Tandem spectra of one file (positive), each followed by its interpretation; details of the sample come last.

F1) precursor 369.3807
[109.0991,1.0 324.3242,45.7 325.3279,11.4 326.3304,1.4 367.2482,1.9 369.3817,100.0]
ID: [M+H]+ of C23H48N2O; probably Stearamidopropyl dimethylamine, CCCCCCCCCCCCCCCCCC(=O)NCCCN(C)C or a near isomer. Likely class: Fatty Acyls. (p = 0.80). RT = 1314 s.
Assigned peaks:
- 324.3242 C21H42NO+
- 369.3817 C23H49N2O+ (precursor)
Chance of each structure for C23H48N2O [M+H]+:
- 80% Stearamidopropyl dimethylamine, CCCCCCCCCCCCCCCCCC(=O)NCCCN(C)C
- 20% something else

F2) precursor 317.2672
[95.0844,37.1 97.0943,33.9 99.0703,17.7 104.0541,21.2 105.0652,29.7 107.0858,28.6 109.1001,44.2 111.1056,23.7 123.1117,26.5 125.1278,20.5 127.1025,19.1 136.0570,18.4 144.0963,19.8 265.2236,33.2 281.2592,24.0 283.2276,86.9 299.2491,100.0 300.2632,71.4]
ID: Ion formula probably C18H37O4+. This scan alone may not settle the call. Much of the strong signal is not assigned to this ion. RT = 1209 s

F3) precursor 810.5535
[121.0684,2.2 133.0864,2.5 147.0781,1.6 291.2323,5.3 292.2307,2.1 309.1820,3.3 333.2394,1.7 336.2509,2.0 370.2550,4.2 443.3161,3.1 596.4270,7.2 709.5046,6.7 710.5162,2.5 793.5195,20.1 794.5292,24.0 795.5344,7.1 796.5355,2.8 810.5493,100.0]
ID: Ion formula probably C41H80NO14+. This scan alone may not settle the call. (p = 0.82). RT = 1506 s.
Assigned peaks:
- 133.0864 C6H13O3+
- 147.0781 C10H11O+
- 291.2323 C19H31O2+
- 309.1820 C21H25O2+
- 333.2394 C21H33O3+
- 336.2509 C20H34NO3+
- 443.3161 C28H43O4+
- 596.4270 C30H62NO10+
- 709.5046 C37H73O12+
- 710.5162 C40H72NO9+
- 793.5195 C41H77O14+
- 794.5292 C40H76NO14+
- 810.5493 C41H80NO14+ (precursor)

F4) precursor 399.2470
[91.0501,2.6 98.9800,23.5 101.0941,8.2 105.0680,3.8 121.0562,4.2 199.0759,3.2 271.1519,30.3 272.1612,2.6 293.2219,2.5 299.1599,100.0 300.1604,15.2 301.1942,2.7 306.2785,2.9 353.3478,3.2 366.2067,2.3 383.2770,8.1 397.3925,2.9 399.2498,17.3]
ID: Tentatively Tri(butoxyethyl)phosphate, CCCCOCCOP(=O)(OCCOCCCC)OCCOCCCC or a related isomer (C18H39O7P, [M+H]+). (p = 0.58). RT = 1453 s.
Assigned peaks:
- 101.0941 C6H13O+
- 299.1599 C12H28O6P+
- 399.2498 C18H40O7P+ (precursor)
Chance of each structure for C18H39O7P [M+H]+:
- 46% Tri(butoxyethyl)phosphate, CCCCOC(C)OP(=O)(OC(C)OCCCC)OC(C)OCCCC
- 4% tris[1-(2-methylpropoxy)ethyl] phosphate, CC(C)COC(C)OP(=O)(OC(C)OCC(C)C)OC(C)OCC(C)C
- 50% something else

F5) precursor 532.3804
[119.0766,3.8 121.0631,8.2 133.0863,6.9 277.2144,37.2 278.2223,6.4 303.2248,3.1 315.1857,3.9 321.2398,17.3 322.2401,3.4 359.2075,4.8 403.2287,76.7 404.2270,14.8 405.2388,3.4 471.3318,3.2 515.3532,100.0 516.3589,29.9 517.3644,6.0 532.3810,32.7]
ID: Tentatively CC(C)(C)CC(C)(C)c1ccc(OCCOCCOCCOCCOCCOCCOCCO)cc1 (C28H50O8, [M+NH4]+). (p = 0.63). RT = 1431 s.
Assigned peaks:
- 121.0631 C8H9O+
- 277.2144 C18H29O2+
- 359.2075 C18H31O7+
- 403.2287 C20H35O8+
- 404.2270 C19H34NO8+
- 515.3532 C28H51O8+
- 532.3810 C28H54NO8+ (precursor)
Chance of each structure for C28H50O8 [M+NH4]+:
- 63% CC(C)(C)CC(C)(C)c1ccc(OCCOCCOCCOCCOCCOCCOCCO)cc1
- 3% CCCCCC(C)(C)c1ccc(OCCOCCOCCOCCOCCOCCOCCO)cc1
- 34% something else

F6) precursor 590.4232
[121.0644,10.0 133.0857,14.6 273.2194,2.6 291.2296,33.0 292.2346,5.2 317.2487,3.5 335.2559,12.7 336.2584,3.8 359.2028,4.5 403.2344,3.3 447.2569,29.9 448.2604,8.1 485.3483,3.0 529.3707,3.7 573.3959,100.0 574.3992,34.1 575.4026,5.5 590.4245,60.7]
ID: Ion formula probably C31H60NO9+. (p = 0.57). RT = 1538 s.
Assigned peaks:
- 121.0644 C8H9O+
- 291.2296 C19H31O2+
- 359.2028 C18H31O7+
- 447.2569 C22H39O9+
- 573.3959 C31H57O9+
- 590.4245 C31H60NO9+ (precursor)
Chance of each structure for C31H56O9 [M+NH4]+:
- 13% CCCCCCCCCc1ccc(OCCOCCOCCOCCOCCOCCOCCOCCO)cc1
- 7% CCCCCCC(C)(C)c1ccc(OCCOCCOCCOCCOCCOCCOCCOCCO)cc1
- 80% something else

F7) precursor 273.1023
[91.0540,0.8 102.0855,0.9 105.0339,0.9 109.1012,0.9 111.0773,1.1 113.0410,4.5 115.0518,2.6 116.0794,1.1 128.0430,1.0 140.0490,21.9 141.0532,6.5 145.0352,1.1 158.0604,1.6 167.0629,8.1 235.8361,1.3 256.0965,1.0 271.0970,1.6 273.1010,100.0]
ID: C18H13N2O+; most likely C18H12N2O as [M+H]+. No structure assigned. This scan alone may not settle the call. (p = 0.90). RT = 1317 s.
Assigned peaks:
- 105.0339 C7H5O+
- 115.0518 C9H7+
- 140.0490 C10H6N+
- 158.0604 C10H8NO+
Chance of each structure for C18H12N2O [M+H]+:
- 10% phenyl(9H-pyrido[3,4-b]indol-1-yl)methanone, O=C(c1ccccc1)c1nccc2c1[nH]c1ccccc12
- 90% something else

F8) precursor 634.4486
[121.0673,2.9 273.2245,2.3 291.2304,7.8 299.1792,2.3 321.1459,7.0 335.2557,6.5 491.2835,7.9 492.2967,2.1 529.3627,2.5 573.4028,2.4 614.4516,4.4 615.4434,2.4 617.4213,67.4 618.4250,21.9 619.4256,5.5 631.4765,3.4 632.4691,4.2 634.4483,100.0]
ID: Tentatively Nonoxynol-9, CCCCCCCCCc1ccc(OCCOCCOCCOCCOCCOCCOCCOCCOCCO)cc1 (C33H60O10, [M+NH4]+). (p = 0.51). RT = 1503 s.
Assigned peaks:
- 291.2304 C19H31O2+
- 321.1459 C21H21O3+
- 335.2557 C21H35O3+
- 491.2835 C24H43O10+
- 617.4213 C33H61O10+
- 634.4483 C33H64NO10+ (precursor)
Chance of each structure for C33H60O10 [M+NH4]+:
- 51% Nonoxynol-9, CCCCCCCCCc1ccc(OCCOCCOCCOCCOCCOCCOCCOCCOCCO)cc1
- 8% CCC(C)CCC(CC)c1ccc(OCCOCCOCCOCCOCCOCCOCCOCCOCCO)cc1
- 7% CCC(C)CC(C)(CC)c1ccc(OCCOCCOCCOCCOCCOCCOCCOCCOCCO)cc1
- 3% CCCCCCC(C)(C)c1ccc(OCCOCCOCCOCCOCCOCCOCCOCCOCCO)cc1
- 31% something else

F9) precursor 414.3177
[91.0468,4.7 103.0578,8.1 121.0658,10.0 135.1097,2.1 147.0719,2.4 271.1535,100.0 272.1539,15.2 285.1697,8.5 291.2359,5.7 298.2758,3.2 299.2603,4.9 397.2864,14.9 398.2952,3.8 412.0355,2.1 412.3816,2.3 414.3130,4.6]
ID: Tentatively CCCCCCC(C)(C)c1ccc(OCCOCCOCCOCCO)cc1 or a related isomer (C23H40O5, [M+NH4]+). (p = 0.50). RT = 1548 s.
Assigned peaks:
- 121.0658 C8H9O+
- 271.1535 C14H23O5+
- 285.1697 C15H25O5+
Chance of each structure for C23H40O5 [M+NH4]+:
- 41% CCCCCCC(C)(C)c1ccc(OCCOCCOCCOCCO)cc1
- 59% something else

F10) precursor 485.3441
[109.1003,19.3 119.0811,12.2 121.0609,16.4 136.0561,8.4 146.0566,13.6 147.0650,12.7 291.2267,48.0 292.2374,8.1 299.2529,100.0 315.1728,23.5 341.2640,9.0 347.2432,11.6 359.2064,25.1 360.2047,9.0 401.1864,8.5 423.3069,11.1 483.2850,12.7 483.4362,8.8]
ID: Ion formula probably C27H49O7+. Another ion of the same compound would help confirm this. Much of the strong signal is not assigned to this ion. RT = 1553 s

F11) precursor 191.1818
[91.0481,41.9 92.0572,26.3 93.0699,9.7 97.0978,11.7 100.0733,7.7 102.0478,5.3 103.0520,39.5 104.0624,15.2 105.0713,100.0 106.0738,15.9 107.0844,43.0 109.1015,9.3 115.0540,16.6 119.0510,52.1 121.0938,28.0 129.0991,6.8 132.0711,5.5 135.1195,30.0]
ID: Precursor loses C4H8 to 135.1195. By mass alone: 109.1015 C8H13+. RT = 1191 s

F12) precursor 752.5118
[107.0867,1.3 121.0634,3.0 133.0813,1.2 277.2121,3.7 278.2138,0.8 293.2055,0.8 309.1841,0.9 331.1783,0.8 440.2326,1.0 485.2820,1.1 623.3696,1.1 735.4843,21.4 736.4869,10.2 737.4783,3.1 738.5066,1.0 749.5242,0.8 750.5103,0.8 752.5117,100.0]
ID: Precursor loses NH3 to 735.4843. By mass alone: 107.0867 C8H11+. RT = 1407 s

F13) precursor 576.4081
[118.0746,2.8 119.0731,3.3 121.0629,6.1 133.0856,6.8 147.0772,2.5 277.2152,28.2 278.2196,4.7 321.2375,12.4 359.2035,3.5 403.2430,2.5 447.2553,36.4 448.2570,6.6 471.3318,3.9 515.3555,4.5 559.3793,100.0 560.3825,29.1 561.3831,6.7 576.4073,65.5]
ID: Tentatively Anapoe-X-114, CC(C)(C)CC(C)(C)c1ccc(OCCOCCOCCOCCOCCOCCOCCOCCO)cc1 (C30H54O9, [M+NH4]+). (p = 0.63). RT = 1428 s.
Assigned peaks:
- 121.0629 C8H9O+
- 133.0856 C6H13O3+
- 277.2152 C18H29O2+
- 447.2553 C22H39O9+
- 515.3555 C28H51O8+
- 559.3793 C30H55O9+
- 576.4073 C30H58NO9+ (precursor)
Chance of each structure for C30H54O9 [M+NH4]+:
- 63% Anapoe-X-114, CC(C)(C)CC(C)(C)c1ccc(OCCOCCOCCOCCOCCOCCOCCOCCO)cc1
- 37% something else

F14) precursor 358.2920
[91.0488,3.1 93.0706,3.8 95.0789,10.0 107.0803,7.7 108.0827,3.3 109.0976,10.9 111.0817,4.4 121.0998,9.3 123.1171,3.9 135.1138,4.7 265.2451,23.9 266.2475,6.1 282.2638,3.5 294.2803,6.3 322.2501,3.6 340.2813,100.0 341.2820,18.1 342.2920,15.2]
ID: Ion formula probably C20H40NO4+. (p = 0.66). RT = 1418 s.
Assigned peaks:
- 111.0817 C7H11O+
- 121.0998 C9H13+
- 294.2803 C19H36NO+
- 340.2813 C20H38NO3+

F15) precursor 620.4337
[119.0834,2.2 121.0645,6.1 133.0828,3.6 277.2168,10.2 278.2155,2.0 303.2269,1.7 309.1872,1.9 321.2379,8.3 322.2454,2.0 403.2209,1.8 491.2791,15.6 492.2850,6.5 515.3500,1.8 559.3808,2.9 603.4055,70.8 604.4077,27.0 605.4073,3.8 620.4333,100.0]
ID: Ion formula probably C32H62NO10+. (p = 0.89). RT = 1422 s.
Assigned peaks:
- 121.0645 C8H9O+
- 277.2168 C18H29O2+
- 321.2379 C20H33O3+
- 491.2791 C24H43O10+
- 559.3808 C30H55O9+
- 603.4055 C32H59O10+
- 620.4333 C32H62NO10+ (precursor)

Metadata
Organism: Bacteria (unidentified marine isolate)
Instrument: micrOTOF-Q II
Method: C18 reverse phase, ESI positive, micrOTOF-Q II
Insecticidal activity class: C
Material: bacterial culture extract
Extract: ethyl acetate
Medium: A1 liquid medium
Title: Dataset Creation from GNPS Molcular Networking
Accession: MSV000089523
